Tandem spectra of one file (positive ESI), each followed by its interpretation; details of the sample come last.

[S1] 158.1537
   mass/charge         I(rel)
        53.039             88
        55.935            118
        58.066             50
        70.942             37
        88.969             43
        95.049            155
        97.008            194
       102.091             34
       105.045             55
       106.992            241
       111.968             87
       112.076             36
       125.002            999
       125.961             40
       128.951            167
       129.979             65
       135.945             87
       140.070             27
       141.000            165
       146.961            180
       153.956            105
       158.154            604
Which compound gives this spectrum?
Best ion formula, uncertain: C9H20NO+. Some main peaks are unassigned, so the spectrum may be mixed. Observed at 2.8 min.

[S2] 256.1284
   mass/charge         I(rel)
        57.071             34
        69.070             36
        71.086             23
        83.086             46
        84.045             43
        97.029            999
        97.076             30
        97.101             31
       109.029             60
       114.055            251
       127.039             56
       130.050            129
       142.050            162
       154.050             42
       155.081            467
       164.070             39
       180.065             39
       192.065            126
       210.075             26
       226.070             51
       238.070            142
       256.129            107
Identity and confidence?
Best ion formula, uncertain: C11H18N3O4+. Observed at 2.8 min.
Fragment ions: 256.129 = C11H18N3O4+ (precursor) | 192.065 = C10H10NO3+ (CH8N2O lost) | 155.081 = C7H11N2O2+ (C4H7NO2 lost) | 154.050 = C7H8NO3+ (C4H10N2O lost) | 142.050 = C6H8NO3+ (C5H10N2O lost) | 130.050 = C5H8NO3+ (C6H10N2O lost) | 127.039 = C6H7O3+ (C5H11N3O lost) | 114.055 = C5H8NO2+ (C6H10N2O2 lost) | 109.029 = C6H5O2+ (C5H13N3O2 lost) | 97.029 = C5H5O2+ (C6H13N3O2 lost) | 84.045 = C4H6NO+ (C7H12N2O3 lost) | 83.086 = C6H11+ (C5H7N3O4 lost)

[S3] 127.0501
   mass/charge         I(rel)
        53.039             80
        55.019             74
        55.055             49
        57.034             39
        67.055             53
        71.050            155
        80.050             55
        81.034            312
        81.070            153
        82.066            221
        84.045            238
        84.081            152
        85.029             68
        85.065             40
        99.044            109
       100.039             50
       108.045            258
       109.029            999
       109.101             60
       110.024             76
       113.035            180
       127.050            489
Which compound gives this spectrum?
Likely formula C5H6N2O2 ([M+H]+, ion C5H7N2O2+). Observed at 2.8 min.

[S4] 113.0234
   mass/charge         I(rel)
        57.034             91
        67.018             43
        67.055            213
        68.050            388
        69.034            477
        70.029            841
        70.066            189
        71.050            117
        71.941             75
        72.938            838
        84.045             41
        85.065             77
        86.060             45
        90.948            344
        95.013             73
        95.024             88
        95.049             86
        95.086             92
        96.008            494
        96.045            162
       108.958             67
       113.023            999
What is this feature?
Mass differences fit CO2 to 69.034. Small ions: 95.013 C5H3O2+. No confident formula. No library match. Observed at 2.8 min.

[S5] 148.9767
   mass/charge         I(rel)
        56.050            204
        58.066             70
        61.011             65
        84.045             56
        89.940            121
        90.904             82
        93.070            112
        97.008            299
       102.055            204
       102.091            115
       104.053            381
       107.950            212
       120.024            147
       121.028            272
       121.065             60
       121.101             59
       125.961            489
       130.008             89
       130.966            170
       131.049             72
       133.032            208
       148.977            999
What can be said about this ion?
Reads as iron adduct ion (FeC2H7NO3+). Observed at 2.8 min.

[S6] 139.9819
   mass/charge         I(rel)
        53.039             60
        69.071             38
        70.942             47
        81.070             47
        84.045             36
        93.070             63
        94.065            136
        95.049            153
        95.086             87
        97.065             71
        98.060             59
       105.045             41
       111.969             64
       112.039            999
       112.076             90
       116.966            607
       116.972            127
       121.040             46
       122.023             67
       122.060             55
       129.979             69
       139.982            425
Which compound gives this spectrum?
No confident formula. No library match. Observed at 2.8 min.

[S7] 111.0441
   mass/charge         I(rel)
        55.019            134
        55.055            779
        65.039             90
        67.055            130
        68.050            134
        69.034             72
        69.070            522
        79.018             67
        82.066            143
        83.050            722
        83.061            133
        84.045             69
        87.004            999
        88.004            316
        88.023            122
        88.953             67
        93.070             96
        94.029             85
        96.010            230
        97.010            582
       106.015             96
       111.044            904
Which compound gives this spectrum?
The ion is C6H7O2+. May be an in-source fragment. Observed at 2.8 min.

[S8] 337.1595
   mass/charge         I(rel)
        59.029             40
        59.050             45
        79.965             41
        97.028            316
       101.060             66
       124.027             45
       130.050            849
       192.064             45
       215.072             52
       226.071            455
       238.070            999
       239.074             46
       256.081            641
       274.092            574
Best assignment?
Small ions: 130.050 C5H8NO3+, 101.060 C5H9O2+, 97.028 C5H5O2+. No confident formula. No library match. Observed at 2.9 min.

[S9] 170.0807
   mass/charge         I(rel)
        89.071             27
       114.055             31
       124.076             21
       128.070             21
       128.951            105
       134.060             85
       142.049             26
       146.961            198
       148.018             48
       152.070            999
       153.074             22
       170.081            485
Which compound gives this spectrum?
Likely formula C8H11NO3 ([M+H]+, ion C8H12NO3+). Observed at 2.9 min.
Fragment ions: 170.081 = C8H12NO3+ (precursor) | 152.070 = C8H10NO2+ (H2O lost) | 134.060 = C8H8NO+ (2 H2O lost)
Ranked candidates for C8H11NO3 [M+H]+: Norepinephrine, NCC(O)c1ccc(O)c(O)c1 (0.34) | pyridoxine, Cc1ncc(CO)c(CO)c1O (0.05) | other (0.61)

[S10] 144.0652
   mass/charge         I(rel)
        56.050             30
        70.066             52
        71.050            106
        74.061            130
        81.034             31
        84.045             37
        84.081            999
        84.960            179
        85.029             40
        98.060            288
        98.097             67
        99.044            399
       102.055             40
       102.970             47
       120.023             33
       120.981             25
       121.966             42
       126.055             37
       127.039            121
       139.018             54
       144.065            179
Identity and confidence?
Likely formula C6H9NO3 ([M+H]+, ion C6H10NO3+). Observed at 2.9 min.
Fragment ions: 144.065 = C6H10NO3+ (precursor) | 127.039 = C6H7O3+ (NH3 lost) | 102.055 = C4H8NO2+ (C2H2O lost) | 99.044 = C5H7O2+ (CH3NO lost) | 98.060 = C5H8NO+ (CH2O2 lost) | 85.029 = C4H5O2+ (C2H5NO lost) | 74.061 = C3H8NO+ (C3H2O2 lost) | 71.050 = C4H7O+ (C2H3NO2 lost) | 70.066 = C4H8N+ (C2H2O3 lost)

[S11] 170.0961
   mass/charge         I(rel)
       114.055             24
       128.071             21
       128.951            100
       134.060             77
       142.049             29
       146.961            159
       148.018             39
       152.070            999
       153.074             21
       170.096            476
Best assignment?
Best ion formula, uncertain: C12H12N+. This spectrum alone may not be enough to confirm it. Some main peaks are unassigned, so the spectrum may be mixed. Observed at 2.9 min.

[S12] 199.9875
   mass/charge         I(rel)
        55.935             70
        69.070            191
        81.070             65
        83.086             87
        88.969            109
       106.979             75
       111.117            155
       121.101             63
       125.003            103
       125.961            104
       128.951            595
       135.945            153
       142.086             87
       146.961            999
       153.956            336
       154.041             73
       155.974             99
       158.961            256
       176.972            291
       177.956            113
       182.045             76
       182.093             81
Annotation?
Likely inorganic or metal-containing ion. Observed at 2.9 min.

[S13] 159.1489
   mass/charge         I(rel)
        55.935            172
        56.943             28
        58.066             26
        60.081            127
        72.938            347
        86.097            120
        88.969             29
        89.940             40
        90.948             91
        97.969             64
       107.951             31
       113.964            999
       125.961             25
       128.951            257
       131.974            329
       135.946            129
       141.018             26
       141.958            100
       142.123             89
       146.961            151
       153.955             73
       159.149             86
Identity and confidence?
The ion is C8H19N2O+. Some main peaks are unassigned, so the spectrum may be mixed. Observed at 2.9 min.

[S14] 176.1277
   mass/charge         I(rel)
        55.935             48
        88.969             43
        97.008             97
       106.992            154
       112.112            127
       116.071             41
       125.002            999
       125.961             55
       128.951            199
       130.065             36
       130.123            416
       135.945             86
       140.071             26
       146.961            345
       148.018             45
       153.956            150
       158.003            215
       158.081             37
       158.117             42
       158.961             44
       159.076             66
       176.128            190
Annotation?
Likely formula C8H17NO3 ([M+H]+, ion C8H18NO3+). Some main peaks are unassigned, so the spectrum may be mixed. Observed at 2.9 min.

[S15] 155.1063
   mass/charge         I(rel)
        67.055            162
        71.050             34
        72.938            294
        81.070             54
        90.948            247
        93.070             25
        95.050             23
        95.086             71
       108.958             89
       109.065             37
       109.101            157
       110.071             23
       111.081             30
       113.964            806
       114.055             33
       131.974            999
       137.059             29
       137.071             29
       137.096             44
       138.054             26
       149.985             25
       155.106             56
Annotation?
Likely formula C9H14O2 ([M+H]+, ion C9H15O2+). Some main peaks are unassigned, so the spectrum may be mixed. Observed at 2.9 min.

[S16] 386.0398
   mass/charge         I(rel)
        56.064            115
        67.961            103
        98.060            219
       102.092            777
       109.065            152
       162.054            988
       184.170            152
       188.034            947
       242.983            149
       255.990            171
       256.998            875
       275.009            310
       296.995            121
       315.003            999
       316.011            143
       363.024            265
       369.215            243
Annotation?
Mass differences fit C5H7NO3 to 256.998. Small ions: 109.065 C7H9O+, 102.092 C5H12NO+, 98.060 C5H8NO+. No confident formula. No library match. Observed at 2.9 min.

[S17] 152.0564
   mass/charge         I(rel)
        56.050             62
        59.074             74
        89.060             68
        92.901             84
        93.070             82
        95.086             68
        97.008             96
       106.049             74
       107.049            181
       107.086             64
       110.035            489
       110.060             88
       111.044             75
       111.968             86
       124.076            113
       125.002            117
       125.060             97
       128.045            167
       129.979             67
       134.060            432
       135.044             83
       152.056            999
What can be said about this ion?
The ion is C5H6N5O+. Observed at 2.9 min.

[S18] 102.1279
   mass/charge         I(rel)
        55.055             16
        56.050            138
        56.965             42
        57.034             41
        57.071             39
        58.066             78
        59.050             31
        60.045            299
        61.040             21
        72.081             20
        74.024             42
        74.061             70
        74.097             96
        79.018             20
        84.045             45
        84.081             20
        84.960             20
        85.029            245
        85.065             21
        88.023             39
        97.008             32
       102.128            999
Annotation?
Likely formula C6H15N ([M+H]+, ion C6H16N+). Observed at 2.9 min.

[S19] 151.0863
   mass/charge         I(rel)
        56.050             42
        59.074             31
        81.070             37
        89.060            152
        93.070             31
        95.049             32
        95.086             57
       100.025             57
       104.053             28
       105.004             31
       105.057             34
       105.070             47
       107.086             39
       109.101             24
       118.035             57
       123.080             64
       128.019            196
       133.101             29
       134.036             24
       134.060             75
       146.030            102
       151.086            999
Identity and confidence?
Best ion formula, uncertain: C8H11N2O+. Observed at 2.9 min.

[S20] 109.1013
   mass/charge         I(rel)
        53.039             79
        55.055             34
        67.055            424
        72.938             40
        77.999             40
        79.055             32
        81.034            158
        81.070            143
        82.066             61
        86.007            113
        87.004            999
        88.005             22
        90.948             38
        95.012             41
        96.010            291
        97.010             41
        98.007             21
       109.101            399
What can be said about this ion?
The ion is C8H13+. Some main peaks are unassigned, so the spectrum may be mixed. Observed at 2.9 min.

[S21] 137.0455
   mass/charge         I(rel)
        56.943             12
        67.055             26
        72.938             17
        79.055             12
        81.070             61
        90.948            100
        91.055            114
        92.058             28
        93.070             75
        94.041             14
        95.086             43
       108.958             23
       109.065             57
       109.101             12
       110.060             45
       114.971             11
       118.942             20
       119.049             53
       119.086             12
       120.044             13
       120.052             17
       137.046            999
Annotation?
Best ion formula, uncertain: C5H5N4O+. This spectrum alone may not be enough to confirm it. Observed at 2.9 min.

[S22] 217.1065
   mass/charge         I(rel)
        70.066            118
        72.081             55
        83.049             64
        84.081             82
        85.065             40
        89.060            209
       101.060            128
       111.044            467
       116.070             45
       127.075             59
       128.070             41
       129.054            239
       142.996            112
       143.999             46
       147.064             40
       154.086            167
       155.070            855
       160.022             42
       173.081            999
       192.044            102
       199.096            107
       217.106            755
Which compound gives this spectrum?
Mass differences fit H2O to 199.096. Small ions: 173.081 C8H13O4+, 155.070 C8H11O3+, 154.086 C8H12NO2+, 129.054 C6H9O3+, 127.075 C7H11O2+, 111.044 C6H7O2+, 101.060 C5H9O2+, 89.060 C4H9O2+, 84.081 C5H10N+, 83.049 C5H7O+. Possible markers: 89.060 (polyethylene glycol unit). No confident formula. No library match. Observed at 2.9 min.

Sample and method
Organism or sample type: Mus musculus
Treatment: high-fat diet
Dataset: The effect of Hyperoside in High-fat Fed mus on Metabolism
Keywords: hyperin, intestinal flora, transcriptomics, metabolomics
Repository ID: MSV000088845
